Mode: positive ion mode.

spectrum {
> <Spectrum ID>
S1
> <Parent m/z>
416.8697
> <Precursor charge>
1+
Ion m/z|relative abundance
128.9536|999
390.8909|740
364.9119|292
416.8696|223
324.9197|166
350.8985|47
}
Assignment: Reads as inorganic or metal-containing ion. Confidence 0.80. Observed at 1463 s. Energy setting: 35.

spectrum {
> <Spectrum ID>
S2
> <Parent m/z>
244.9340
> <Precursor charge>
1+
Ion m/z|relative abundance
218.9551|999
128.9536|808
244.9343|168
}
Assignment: Reads as inorganic or metal-containing ion. Confidence 0.80. Observed at 1477 s. Energy setting: 35.

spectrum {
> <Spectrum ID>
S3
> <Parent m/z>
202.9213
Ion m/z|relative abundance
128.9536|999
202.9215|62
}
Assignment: Reads as inorganic or metal-containing ion. This scan alone may not settle the call. Confidence 0.78. Observed at 1487 s. Energy setting: 35.

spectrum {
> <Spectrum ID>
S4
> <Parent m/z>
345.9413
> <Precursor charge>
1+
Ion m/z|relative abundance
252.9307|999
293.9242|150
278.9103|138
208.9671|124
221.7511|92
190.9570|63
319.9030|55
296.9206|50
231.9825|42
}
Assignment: Reads as inorganic or metal-containing ion. Confidence 0.80. The spectrum may be mixed. Observed at 1452 s. Energy setting: 35.

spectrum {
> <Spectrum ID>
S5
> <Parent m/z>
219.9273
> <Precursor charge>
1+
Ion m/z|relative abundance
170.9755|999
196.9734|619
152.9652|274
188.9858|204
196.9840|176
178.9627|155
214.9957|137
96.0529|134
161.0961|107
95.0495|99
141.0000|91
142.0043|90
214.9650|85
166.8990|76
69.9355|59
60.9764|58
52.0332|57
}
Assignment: Reads as inorganic or metal-containing ion. Confidence 0.65. Observed at 1424 s. Energy setting: 35.

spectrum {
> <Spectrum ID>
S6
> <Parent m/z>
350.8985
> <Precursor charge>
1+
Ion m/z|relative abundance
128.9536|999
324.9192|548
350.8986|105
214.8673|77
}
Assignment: Reads as inorganic or metal-containing ion. Confidence 0.80. Observed at 1463 s. Energy setting: 35.

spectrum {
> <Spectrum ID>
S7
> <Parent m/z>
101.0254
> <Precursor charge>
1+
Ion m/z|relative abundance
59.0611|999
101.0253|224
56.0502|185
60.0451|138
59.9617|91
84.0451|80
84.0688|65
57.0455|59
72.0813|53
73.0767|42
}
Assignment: Unknown. Observed at 1442 s. Energy setting: 35.

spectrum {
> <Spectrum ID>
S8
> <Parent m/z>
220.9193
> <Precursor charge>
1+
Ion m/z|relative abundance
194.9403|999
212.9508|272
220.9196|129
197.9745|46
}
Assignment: Reads as inorganic or metal-containing ion. Confidence 0.80. Observed at 1455 s. Energy setting: 35.

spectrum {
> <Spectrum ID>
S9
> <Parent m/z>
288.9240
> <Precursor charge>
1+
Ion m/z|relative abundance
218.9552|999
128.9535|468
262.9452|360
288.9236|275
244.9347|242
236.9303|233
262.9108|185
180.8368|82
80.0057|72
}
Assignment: Reads as inorganic or metal-containing ion. Confidence 0.80. Observed at 1459 s. Energy setting: 35.

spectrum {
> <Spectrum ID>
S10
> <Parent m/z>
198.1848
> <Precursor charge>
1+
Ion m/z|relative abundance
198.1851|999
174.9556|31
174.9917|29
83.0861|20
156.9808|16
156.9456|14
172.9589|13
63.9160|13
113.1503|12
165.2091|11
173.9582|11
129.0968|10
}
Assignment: Ion formula probably C12H24NO+. This scan alone may not settle the call. Observed at 1479 s. Energy setting: 35.

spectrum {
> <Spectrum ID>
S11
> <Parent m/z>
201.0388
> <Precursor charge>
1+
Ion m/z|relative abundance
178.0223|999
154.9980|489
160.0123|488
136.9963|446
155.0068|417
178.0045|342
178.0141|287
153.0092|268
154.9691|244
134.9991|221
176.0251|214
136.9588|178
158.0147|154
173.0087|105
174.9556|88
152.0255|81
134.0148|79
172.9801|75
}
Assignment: Mass differences fit C2H4 to 173.0087, C2H6O to 154.9980. By mass alone: 173.0087 C6H5O6+. Observed at 1441 s. Energy setting: 35.

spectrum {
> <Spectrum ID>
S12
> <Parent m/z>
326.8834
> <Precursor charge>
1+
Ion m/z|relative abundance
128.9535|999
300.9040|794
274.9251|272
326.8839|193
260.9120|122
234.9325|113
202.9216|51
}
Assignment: Reads as inorganic or metal-containing ion. Confidence 0.80. Observed at 1470 s. Energy setting: 35.

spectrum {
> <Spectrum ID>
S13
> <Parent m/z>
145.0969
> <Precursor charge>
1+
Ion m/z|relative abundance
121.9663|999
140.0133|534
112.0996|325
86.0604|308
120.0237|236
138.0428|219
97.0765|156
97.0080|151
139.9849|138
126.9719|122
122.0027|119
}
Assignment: The ion is C6H13N2O2+. This ion alone may not settle the call. Some main peaks are unassigned, so the spectrum may be mixed. The spectrum may be mixed. Observed at 1435 s. Energy setting: 35.

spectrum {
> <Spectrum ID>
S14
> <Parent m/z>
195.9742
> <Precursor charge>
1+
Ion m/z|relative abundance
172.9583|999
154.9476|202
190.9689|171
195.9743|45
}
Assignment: Reads as inorganic or metal-containing ion. Confidence 0.80. Observed at 1472 s. Energy setting: 35.

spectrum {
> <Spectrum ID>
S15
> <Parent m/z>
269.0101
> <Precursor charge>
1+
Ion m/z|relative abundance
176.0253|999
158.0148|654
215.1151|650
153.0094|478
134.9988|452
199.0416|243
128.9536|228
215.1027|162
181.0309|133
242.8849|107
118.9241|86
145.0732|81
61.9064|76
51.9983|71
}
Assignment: Reads as metal adduct ion. Confidence 0.51. Observed at 1447 s. Energy setting: 35.

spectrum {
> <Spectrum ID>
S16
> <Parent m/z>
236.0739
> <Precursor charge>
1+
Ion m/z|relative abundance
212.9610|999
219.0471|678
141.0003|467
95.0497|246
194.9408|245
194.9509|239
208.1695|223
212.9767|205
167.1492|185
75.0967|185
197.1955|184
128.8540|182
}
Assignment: The ion is C12H14NO2S+. This ion alone may not settle the call. Some main peaks are unassigned, so the spectrum may be mixed. Observed at 1428 s. Energy setting: 35.

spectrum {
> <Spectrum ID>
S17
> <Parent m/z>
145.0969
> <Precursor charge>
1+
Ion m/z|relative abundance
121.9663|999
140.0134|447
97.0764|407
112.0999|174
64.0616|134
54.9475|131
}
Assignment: The ion is C6H13N2O2+. This ion alone may not settle the call. Some main peaks are unassigned, so the spectrum may be mixed. The spectrum may be mixed. Observed at 1459 s. Energy setting: 35.

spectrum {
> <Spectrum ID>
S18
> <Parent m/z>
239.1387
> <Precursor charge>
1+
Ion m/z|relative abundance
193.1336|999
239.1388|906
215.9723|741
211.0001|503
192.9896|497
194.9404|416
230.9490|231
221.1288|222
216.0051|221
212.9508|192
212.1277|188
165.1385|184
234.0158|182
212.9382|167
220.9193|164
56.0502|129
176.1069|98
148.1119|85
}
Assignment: Ion formula probably C12H19N2O3+. The call may need more than this one scan. Observed at 1460 s. Energy setting: 35.

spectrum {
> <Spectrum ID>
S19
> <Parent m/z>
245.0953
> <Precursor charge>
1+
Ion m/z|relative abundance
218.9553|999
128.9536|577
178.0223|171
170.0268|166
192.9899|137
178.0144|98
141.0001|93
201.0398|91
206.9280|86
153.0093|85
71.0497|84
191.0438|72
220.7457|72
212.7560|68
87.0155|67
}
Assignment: The ion is C10H17N2O3S+. This ion alone may not settle the call. Some main peaks are unassigned, so the spectrum may be mixed. Observed at 1431 s. Energy setting: 35.

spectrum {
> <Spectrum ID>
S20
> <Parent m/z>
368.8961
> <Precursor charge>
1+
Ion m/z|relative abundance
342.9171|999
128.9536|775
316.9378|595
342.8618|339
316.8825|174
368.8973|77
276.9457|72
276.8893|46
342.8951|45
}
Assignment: Reads as inorganic or metal-containing ion. Confidence 0.80. Observed at 1462 s. Energy setting: 35.

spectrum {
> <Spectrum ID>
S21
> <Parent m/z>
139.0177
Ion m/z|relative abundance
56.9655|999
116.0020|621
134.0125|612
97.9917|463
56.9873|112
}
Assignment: Reads as calcium adduct ion (CaC4H7N2O+). Confidence 0.59. Observed at 1444 s. Energy setting: 35.

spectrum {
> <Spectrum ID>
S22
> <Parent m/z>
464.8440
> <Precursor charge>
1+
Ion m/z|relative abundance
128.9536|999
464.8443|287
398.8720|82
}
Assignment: Reads as inorganic or metal-containing ion. Confidence 0.80. Observed at 1465 s. Energy setting: 35.

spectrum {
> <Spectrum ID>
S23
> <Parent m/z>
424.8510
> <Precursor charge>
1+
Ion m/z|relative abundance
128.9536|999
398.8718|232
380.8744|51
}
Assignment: Reads as inorganic or metal-containing ion. Confidence 0.80. Observed at 1466 s. Energy setting: 35.

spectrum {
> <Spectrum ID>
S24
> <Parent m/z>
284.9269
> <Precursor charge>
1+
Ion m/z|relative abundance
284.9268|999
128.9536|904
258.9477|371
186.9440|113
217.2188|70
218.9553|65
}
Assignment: Reads as inorganic or metal-containing ion. Confidence 0.80. Observed at 1458 s. Energy setting: 35.

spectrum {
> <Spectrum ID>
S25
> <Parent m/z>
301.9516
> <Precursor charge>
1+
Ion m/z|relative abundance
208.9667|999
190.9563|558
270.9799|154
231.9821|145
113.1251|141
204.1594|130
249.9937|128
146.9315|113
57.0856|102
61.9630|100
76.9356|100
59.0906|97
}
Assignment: Reads as inorganic or metal-containing ion. Confidence 0.80. Observed at 1420 s. Energy setting: 35.

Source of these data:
Mass spectrometer: Q Exactive
Study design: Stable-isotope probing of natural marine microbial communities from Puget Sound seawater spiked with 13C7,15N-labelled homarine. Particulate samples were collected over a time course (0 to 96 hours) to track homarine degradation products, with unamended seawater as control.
Time: 24 hours
Material: marine particulate matter on filter
Treatment: 13C7,15N-labelled homarine
Setting: Puget Sound seawater, 8 m depth, summer
Method: HILIC positive mode DDA
Latitude and longitude as deposited: 48.15 N, 123.01 W
Dose: 90 nM
Dataset: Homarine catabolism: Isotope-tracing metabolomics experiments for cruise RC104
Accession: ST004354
